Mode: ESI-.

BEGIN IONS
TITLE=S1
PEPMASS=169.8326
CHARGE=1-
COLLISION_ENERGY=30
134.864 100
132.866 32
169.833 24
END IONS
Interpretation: Reads as inorganic or metal-containing ion. Confidence 0.65. It comes off at 15.0 min.

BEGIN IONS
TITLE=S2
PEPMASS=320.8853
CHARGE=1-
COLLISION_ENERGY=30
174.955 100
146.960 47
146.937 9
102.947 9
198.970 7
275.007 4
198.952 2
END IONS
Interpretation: Reads as inorganic or metal-containing ion. Confidence 0.80. It comes off at 10.7 min.

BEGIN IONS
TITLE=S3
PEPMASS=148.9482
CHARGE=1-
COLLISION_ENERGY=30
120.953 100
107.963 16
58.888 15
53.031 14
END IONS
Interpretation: Reads as inorganic or metal-containing ion. Confidence 0.65. It comes off at 10.1 min.

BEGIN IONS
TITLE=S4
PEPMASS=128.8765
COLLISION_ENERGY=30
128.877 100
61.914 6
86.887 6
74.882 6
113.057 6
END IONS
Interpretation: Reads as inorganic or metal-containing ion. Confidence 0.65. It comes off at 10.7 min.

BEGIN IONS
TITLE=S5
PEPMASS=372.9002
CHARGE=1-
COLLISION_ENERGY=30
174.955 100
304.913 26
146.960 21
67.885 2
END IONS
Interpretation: Reads as inorganic or metal-containing ion. Confidence 0.80. It comes off at 10.4 min.

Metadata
Sample origin: Homo sapiens
Acquired on: Thermo Q Exactive Plus Orbitrap
Material: jejunum lumen supernatant
Method: HILIC, negative mode
Time: time point 20
Sample: factor: Time point 20
Title: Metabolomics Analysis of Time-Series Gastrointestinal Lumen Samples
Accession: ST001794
